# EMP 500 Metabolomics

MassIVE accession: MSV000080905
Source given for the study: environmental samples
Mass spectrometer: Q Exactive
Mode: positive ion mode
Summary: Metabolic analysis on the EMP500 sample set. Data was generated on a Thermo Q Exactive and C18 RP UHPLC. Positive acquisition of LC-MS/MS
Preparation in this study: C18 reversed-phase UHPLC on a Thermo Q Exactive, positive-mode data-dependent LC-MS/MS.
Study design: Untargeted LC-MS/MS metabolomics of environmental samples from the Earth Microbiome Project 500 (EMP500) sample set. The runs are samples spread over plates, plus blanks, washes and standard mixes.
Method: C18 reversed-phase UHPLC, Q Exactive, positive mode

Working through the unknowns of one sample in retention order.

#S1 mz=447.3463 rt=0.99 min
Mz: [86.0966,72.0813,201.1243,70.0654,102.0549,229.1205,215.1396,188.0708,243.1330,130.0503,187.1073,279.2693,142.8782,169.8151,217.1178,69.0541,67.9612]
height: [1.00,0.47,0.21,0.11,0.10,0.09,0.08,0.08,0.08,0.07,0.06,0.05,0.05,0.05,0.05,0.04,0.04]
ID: Small ions: 130.0503 C5H8NO3+, 102.0549 C4H8NO2+, 86.0966 C5H12N+, 72.0813 C4H10N+, 70.0654 C4H8N+.

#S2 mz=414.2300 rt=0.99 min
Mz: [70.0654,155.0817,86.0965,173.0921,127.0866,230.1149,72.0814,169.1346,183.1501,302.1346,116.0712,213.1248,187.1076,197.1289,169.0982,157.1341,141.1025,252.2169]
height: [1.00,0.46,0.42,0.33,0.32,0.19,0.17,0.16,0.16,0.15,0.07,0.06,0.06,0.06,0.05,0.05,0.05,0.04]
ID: Small ions: 173.0921 C7H13N2O3+, 169.1346 C9H17N2O+, 157.1341 C8H17N2O+, 116.0712 C5H10NO2+, 86.0965 C5H12N+, 72.0814 C4H10N+, 70.0654 C4H8N+.

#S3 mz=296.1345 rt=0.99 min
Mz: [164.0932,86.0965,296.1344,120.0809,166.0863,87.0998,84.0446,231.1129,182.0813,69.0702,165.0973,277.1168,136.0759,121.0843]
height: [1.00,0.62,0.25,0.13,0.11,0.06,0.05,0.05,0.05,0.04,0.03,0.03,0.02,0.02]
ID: Tentatively n6-ethyladenosine, CCNc1ncnc2c1ncn2C1OC(CO)C(O)C1O or a related isomer (C12H17N5O4, [M+H]+). Likely class: Purine nucleosides. Confidence 0.62.
Peak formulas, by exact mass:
- 296.1344 = C12H18N5O4+ precursor
- 182.0813 = C9H12NO3+ loss of C3H6N4O
- 166.0863 = C9H12NO2+ loss of C3H6N4O2
- 164.0932 = C7H10N5+ loss of C5H8O4
- 120.0809 = C8H10N+ loss of C4H8N4O4
- 86.0965 = C5H12N+
- 84.0446 = C4H6NO+
Ranked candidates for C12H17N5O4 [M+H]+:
- N6,N6-Dimethyladenosine, CN(C)c1ncnc2c1ncn2C1OC(CO)C(O)C1O 0.21
- n6-ethyladenosine, CCNc1ncnc2c1ncn2C1OC(CO)C(O)C1O 0.04
- other 0.75

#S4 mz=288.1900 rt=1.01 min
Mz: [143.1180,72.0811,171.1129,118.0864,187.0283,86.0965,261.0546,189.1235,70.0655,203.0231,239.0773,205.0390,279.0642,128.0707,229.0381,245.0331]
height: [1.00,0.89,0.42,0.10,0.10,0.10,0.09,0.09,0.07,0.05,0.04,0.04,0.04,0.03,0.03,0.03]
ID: Ion formula probably C13H26N3O4+. Confidence 0.63.
Peak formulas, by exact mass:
- 189.1235 = C8H17N2O3+ loss of C5H9NO
- 171.1129 = C8H15N2O2+ loss of C5H11NO2
- 143.1180 = C7H15N2O+ loss of C6H11NO3
- 118.0864 = C5H12NO2+ loss of C8H14N2O2
- 86.0965 = C5H12N+
- 72.0811 = C4H10N+
- 70.0655 = C4H8N+

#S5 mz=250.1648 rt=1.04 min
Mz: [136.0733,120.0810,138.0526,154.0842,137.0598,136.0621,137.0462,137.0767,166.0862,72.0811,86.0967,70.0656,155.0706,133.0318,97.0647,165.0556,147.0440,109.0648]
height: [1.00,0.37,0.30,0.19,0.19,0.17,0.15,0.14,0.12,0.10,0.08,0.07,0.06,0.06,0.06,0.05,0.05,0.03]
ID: Small ions: 86.0967 C5H12N+, 72.0811 C4H10N+, 70.0656 C4H8N+. Formula candidates: C11H24NO5+, score 0.19.

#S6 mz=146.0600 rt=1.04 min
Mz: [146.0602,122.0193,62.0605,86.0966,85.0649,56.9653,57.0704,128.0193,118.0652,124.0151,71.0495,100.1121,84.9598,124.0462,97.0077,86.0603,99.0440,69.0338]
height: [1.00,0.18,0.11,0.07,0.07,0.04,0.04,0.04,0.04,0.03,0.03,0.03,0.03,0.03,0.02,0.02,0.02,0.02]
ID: Composition C9H8NO+; not identified further.

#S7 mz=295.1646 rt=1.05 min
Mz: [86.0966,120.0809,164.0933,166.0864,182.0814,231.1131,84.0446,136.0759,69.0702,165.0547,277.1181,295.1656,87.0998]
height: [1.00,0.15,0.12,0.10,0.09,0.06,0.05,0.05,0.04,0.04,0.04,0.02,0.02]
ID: Tentatively H-Leu-Tyr-OH, CC(C)CC(N)C(=O)NC(Cc1ccc(O)cc1)C(=O)O or a related isomer (C15H22N2O4, [M+H]+). Likely class: Carboxylic acids and derivatives. Confidence 0.55.
Peak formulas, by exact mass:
- 295.1656 = C15H23N2O4+ precursor
- 231.1131 = C13H15N2O2+ loss of C2H8O2
- 182.0814 = C9H12NO3+ loss of C6H11NO
- 166.0864 = C9H12NO2+ loss of C6H11NO2
- 136.0759 = C8H10NO+ loss of C7H13NO3
- 120.0809 = C8H10N+ loss of C7H13NO4
- 86.0966 = C5H12N+
- 84.0446 = C4H6NO+
- 69.0702 = C5H9+
Ranked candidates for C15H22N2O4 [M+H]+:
- H-Leu-Tyr-OH, CC(C)CC(N)C(=O)NC(Cc1ccc(O)cc1)C(=O)O 0.55
- Ile-Tyr, CCC(C)C(N)C(=O)NC(Cc1ccc(O)cc1)C(=O)O 0.11
- other 0.34

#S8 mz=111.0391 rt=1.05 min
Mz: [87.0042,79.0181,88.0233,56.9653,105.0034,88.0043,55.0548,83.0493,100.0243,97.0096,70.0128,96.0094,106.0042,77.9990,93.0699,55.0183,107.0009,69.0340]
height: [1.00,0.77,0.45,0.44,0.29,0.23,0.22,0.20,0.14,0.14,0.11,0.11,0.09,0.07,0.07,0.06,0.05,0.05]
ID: No confident match or formula.

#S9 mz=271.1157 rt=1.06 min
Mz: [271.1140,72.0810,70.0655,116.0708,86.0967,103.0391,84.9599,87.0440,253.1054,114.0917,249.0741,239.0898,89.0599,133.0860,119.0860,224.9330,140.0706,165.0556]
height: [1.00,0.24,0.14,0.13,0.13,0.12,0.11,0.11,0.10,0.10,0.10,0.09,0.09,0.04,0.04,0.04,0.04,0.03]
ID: Mass differences fit H2O to 253.1054, CH4O to 239.0898. Small ions: 119.0860 C9H11+, 116.0708 C5H10NO2+, 103.0391 C4H7O3+, 89.0599 C4H9O2+, 87.0440 C4H7O2+, 86.0967 C5H12N+, 72.0810 C4H10N+, 70.0655 C4H8N+.

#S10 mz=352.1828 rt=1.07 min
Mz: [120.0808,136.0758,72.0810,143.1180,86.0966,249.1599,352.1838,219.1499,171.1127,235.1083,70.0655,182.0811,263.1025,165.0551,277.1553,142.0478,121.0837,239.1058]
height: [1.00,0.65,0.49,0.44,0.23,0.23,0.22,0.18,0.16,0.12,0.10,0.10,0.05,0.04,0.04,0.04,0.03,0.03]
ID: Tentatively Ile-Pro-Thr, CCC(C)C(N)C(=O)N1CCCC1C(=O)NC(C(=O)O)C(C)O or a related isomer (C15H27N3O5, [M+Na]+). Likely class: Carboxylic acids and derivatives. This ion alone may not settle the call. Confidence 0.51.
Peak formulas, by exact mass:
- 352.1838 = C15H27N3NaO5+ precursor
- 249.1599 = C14H21N2O2+ loss of CH6NNaO3
- 235.1083 = C12H15N2O3+ loss of C3H12NNaO2
- 219.1499 = C13H19N2O+ loss of C2H8NNaO4
- 182.0811 = C9H12NO3+ loss of C6H15N2NaO2
- 171.1127 = C8H15N2O2+ loss of C7H12NNaO3
- 165.0551 = C9H9O3+ loss of C6H18N3NaO2
- 143.1180 = C7H15N2O+
- 136.0758 = C8H10NO+
- 120.0808 = C8H10N+
- 86.0966 = C5H12N+
- 72.0810 = C4H10N+
- 70.0655 = C4H8N+

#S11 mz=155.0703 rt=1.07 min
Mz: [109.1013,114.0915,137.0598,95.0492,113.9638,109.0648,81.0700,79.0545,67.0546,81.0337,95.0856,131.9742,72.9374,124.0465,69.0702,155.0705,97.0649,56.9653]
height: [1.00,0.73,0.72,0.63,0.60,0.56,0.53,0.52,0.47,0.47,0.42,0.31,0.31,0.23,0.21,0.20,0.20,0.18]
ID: Composition C8H11O3+; not identified further. Confidence 0.99.
Peak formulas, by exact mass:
- 155.0705 = C8H11O3+ precursor
- 137.0598 = C8H9O2+ loss of H2O
- 109.0648 = C7H9O+ loss of CH2O2
- 97.0649 = C6H9O+ loss of C2H2O2
- 95.0492 = C6H7O+ loss of C2H4O2
- 81.0700 = C6H9+ loss of C2H2O3
- 81.0337 = C5H5O+ loss of C3H6O2
- 79.0545 = C6H7+ loss of C2H4O3
- 69.0702 = C5H9+ loss of C3H2O3
- 67.0546 = C5H7+ loss of C3H4O3

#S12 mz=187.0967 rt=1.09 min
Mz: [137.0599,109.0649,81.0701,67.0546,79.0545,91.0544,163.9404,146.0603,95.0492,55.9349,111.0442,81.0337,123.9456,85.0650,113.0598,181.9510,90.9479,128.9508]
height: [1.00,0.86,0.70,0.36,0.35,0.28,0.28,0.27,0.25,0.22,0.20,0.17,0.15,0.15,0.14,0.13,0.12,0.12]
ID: Small ions: 81.0701 C6H9+, 79.0545 C6H7+, 67.0546 C5H7+.

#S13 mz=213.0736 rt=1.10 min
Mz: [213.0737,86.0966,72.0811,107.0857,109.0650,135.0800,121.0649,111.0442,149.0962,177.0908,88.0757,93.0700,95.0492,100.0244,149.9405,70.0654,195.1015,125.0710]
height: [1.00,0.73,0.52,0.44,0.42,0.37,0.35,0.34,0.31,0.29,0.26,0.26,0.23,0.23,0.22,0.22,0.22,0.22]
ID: Small ions: 70.0654 C4H8N+.

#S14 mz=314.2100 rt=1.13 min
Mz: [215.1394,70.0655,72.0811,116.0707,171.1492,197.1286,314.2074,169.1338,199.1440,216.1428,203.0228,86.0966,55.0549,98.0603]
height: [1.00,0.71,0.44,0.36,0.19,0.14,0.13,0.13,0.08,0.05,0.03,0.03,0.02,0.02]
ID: Small ions: 116.0707 C5H10NO2+, 72.0811 C4H10N+, 70.0655 C4H8N+.

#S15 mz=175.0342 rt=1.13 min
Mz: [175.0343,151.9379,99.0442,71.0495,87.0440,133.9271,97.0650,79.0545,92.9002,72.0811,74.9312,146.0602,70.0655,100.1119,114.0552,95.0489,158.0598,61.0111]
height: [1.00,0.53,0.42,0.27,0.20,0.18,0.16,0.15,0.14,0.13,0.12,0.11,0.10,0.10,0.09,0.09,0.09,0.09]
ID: Likely inorganic or metal-containing ion. This scan alone may not settle the call. Confidence 0.78.
